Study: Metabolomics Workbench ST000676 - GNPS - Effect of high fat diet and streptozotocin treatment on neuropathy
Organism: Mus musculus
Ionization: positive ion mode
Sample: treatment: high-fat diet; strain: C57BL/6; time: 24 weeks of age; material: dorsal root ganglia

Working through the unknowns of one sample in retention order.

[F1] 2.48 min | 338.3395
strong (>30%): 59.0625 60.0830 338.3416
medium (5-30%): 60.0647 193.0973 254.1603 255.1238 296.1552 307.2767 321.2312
Ion formula probably C22H44NO+. The call may need more than this one scan.

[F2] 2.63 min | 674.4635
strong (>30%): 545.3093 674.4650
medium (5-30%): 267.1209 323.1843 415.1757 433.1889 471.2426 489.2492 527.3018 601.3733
Likely CC(C)(C)c1cc(CCC(=O)OCC(CO)(CO)COC(=O)CCc2cc(C(C)(C)C)c(O)c(C(C)(C)C)c2)cc(C(C)(C)C)c1O (C39H60O8, [M+NH4]+). Class: Benzene and substituted derivatives.
Candidates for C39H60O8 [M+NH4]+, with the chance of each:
- CC(C)(C)c1cc(CCC(=O)OCC(CO)(CO)COC(=O)CCc2cc(C(C)(C)C)c(O)c(C(C)(C)C)c2)cc(C(C)(C)C)c1O (0.71)
- not listed (0.29)

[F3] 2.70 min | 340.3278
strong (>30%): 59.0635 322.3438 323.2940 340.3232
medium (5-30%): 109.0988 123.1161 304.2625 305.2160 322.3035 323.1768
Low-mass fragments fit 123.1161 C9H15+. Formula: undetermined. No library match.

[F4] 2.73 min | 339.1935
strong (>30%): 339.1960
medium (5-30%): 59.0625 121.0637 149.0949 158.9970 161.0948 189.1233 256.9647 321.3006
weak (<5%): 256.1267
Formula: undetermined. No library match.

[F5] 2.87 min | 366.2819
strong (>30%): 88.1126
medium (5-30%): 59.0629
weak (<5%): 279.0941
Low-mass fragments fit 88.1126 C5H14N+. Tentative formulas, best first: C22H40NOS+ (67% of fragment height). The first would be C22H39NOS as [M+H]+. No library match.

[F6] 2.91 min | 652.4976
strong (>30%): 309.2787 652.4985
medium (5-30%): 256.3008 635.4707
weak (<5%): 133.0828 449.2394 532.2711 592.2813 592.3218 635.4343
Mass differences fit NH3 to 635.4707. Ion formula probably C34H70NO10+.

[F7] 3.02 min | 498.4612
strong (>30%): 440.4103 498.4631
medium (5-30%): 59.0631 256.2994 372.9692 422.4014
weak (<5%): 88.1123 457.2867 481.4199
Tentative formulas, best first: C29H60N3O3+ (58% of fragment height). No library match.

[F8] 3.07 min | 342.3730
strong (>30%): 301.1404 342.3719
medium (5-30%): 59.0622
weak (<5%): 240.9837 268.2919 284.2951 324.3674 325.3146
Ion formula probably C22H48NO+.

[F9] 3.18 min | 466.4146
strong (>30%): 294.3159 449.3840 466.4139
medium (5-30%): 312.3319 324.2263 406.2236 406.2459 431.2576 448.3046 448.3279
Tentatively CCCCCCCCCCCCCCCOCCOCCOCCOCCOCCO or a related isomer (C25H52O6, [M+NH4]+).

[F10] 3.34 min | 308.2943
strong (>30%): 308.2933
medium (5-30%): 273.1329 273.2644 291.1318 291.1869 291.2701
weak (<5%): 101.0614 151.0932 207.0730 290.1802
Ion formula probably C20H38NO+.

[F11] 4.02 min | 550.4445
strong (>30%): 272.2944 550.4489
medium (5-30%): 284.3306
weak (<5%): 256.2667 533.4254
Tentative formulas, best first: C33H60NO5+ (75% of fragment height). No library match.

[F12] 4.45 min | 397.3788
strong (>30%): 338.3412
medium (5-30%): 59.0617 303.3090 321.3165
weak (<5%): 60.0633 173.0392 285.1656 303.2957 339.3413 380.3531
Ion formula probably C24H49N2O2+. Another ion of the same compound would help confirm this.

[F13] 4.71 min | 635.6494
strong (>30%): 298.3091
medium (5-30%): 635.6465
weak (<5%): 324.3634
Tentative formulas, best first: C41H83N2O2+ (77% of fragment height). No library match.

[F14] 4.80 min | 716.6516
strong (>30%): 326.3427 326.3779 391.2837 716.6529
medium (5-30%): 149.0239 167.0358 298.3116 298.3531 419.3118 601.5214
Tentative formulas, best first: C46H86NO4+ (76% of fragment height). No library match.

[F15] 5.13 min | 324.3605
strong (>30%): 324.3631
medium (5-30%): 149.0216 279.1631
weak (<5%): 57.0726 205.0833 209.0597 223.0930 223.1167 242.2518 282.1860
Formula: undetermined. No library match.

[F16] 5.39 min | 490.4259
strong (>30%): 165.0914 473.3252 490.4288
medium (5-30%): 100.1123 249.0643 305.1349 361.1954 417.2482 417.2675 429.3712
The ion is C31H56NO3+. A better scan would help confirm this.

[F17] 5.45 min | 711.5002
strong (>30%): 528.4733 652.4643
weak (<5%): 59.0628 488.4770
Ion formula probably C42H67N2O7+. Another ion of the same compound would help confirm this.

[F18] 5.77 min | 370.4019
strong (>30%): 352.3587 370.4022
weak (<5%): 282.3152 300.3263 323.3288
Ion formula probably C24H52NO+. A better scan would help confirm this. Some main peaks are unassigned, so the spectrum may be mixed.

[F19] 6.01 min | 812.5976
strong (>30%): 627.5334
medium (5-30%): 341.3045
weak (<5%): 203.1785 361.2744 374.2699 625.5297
Ion formula probably C46H85NO8P+. The selected precursor is its M+2 isotope peak.

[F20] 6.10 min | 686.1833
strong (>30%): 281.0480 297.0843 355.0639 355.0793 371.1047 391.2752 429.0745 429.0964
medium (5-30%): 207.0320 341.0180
Likely siloxane background ion. A better scan would help confirm this.

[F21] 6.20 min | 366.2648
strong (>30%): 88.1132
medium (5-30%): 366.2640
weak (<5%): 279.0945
Ion formula probably C21H36NO4+. A better scan would help confirm this.

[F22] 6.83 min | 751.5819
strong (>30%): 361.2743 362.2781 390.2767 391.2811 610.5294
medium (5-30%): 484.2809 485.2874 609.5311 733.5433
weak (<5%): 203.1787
Tentative formulas, best first: C43H79N2O8+ (89% of fragment height). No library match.

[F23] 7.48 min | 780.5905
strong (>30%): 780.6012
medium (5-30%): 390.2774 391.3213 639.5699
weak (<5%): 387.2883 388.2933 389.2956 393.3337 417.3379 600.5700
Mass differences fit C2H8NO4P to 639.5699. Ion C45H83NO7P+, likely [M+H]+ of C45H82NO7P; structure open. Class: Glycerophospholipids. A better scan would help confirm this.

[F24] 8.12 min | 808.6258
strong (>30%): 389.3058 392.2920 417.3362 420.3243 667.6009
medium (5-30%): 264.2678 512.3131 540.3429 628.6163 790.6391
Tentatively the lipid PE O-42:5 (C47H86NO7P, [M+H]+).

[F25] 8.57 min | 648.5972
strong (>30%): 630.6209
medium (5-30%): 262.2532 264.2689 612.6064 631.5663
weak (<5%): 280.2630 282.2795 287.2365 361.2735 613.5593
Ion formula probably C41H78NO4+. A better scan would help confirm this. Some main peaks are unassigned, so the spectrum may be mixed.

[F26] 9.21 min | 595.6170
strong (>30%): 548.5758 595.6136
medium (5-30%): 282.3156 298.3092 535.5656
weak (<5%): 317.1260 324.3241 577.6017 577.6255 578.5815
Ion formula probably C38H79N2O2+.

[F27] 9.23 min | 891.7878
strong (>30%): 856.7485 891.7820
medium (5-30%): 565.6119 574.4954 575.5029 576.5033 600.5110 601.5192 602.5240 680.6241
Mass differences fit H2O + NH3 to 856.7485. Ion formula probably C55H104NO7+.

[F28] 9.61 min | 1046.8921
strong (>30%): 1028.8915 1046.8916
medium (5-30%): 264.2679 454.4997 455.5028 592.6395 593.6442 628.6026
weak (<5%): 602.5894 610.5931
Ion formula probably C64H120NO9+. Another ion of the same compound would help confirm this.

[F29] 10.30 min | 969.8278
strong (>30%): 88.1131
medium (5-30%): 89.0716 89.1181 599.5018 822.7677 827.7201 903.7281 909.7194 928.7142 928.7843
Low-mass fragments fit 89.0716 C3H9N2O+, 88.1131 C5H14N+. Formula: undetermined. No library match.

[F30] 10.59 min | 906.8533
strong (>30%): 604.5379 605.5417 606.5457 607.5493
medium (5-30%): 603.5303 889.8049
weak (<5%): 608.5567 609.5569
Formula: undetermined. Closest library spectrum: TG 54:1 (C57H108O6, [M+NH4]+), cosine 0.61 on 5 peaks; too weak to name it. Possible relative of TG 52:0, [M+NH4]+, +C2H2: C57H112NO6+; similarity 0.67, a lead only.
